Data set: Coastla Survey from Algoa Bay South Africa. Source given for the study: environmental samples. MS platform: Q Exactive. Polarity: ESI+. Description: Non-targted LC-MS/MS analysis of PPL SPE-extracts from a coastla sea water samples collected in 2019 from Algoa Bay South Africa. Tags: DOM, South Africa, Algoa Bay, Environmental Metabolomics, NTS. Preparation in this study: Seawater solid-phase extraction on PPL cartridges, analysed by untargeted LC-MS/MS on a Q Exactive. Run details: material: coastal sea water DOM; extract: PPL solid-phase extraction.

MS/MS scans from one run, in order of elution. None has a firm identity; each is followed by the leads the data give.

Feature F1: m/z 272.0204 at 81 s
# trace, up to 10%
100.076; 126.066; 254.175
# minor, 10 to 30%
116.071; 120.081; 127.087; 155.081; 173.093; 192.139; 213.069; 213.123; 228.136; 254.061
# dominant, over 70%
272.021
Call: Not annotated.

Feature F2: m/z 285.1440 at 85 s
# trace, up to 10%
137.071 [C7H9N2O+]; 138.055 [C7H8NO2+]; 186.100; 228.087 [C10H14NO5+ (loss of C3H7N)]; 230.090 [C9H14N2O5+•]; 239.104 [C11H15N2O4+ (loss of C2H6O)]; 267.135 [C13H19N2O4+ (loss of H2O)]; 281.185
# minor, 10 to 30%
197.092 [C9H13N2O3+ (loss of C4H8O2)]; 226.131 [C11H18N2O3+•]; 241.081; 270.121
# major, 30 to 70%
245.113 [C10H17N2O5+ (loss of C3H4)]
# dominant, over 70%
285.145 [precursor]
Call: C13H21N2O5+; most likely C13H20N2O5 as [M+H]+. No structure assigned.
Chance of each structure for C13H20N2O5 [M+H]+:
- Palythene, CC=CNC1=C(OC)C(=NCC(=O)O)CC(O)(CO)C1: 48%
- something else: 52%

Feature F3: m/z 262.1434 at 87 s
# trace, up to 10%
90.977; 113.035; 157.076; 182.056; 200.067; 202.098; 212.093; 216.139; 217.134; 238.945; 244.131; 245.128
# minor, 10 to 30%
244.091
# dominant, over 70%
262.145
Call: Composition C15H20NO3+; not identified further. A better scan would help confirm this.

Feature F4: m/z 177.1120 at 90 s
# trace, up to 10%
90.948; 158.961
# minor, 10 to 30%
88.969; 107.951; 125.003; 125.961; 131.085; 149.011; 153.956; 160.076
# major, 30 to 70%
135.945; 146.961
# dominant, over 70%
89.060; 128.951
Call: Composition C8H17O4+; not identified further. Some main peaks are unassigned, so the spectrum may be mixed.

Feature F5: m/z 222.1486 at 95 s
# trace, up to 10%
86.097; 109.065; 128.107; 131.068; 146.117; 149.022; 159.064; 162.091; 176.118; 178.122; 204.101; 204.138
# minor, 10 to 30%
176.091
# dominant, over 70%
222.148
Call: Ion formula probably C13H20NO2+.

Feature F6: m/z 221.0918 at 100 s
# trace, up to 10%
132.045 [C8H6NO+ (loss of C3H7NO2)]; 157.076 [C10H9N2+ (loss of CH2O2 + H2O)]; 161.096; 175.112; 203.082 [C11H11N2O2+ (loss of H2O)]; 203.118; 204.065 [C11H10NO3+ (loss of NH3)]
# minor, 10 to 30%
130.065 [C9H8N+ (loss of C2H5NO3)]
# major, 30 to 70%
90.977; 158.060 [C10H8NO+ (loss of CH5NO2)]; 221.095 [precursor]
# dominant, over 70%
175.087 [C10H11N2O+ (loss of CH2O2)]
Call: [M+H]+ of C11H12N2O3; best candidate, uncertain: Oxindolylalanine, NC(CC1C(=O)Nc2ccccc21)C(=O)O.
Chance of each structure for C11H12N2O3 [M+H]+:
- Oxindolylalanine, NC(CC1C(=O)Nc2ccccc21)C(=O)O: 61%
- O=C(O)C1CC2c3ccccc3NOC2N1: 4%
- 2-(3-amino-2-oxo-3,4-dihydro-1H-quinolin-4-yl)acetic acid, NC1C(=O)Nc2ccccc2C1CC(=O)O: 4%
- O=C(O)C1CC2(O)c3ccccc3NC2N1: 3%
- something else: 28%

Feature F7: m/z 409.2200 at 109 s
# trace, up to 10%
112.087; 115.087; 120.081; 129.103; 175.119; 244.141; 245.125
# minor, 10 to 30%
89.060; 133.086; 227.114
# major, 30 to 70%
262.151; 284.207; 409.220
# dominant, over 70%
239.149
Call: Small ions: 133.086 C6H13O3+, 129.103 C6H13N2O+, 115.087 C5H11N2O+, 89.060 C4H9O2+. Often a marker: 133.086 (polyethylene glycol unit); isomers are possible.

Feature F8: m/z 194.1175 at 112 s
# trace, up to 10%
94.065 [C6H8N+]; 102.055 [C4H8NO2+ (loss of C7H8)]; 121.089; 134.060 [C8H8NO+ (loss of C3H8O)]; 148.112 [C10H14N+ (loss of CH2O2)]; 151.087; 166.086 [C9H12NO2+ (loss of C2H4)]; 176.070
# minor, 10 to 30%
147.117; 176.107 [C11H14NO+ (loss of H2O)]
# major, 30 to 70%
91.055 [C7H7+]
# dominant, over 70%
194.117 [precursor]
Call: C11H16NO2+; most likely C11H15NO2 as [M+H]+. No structure assigned.
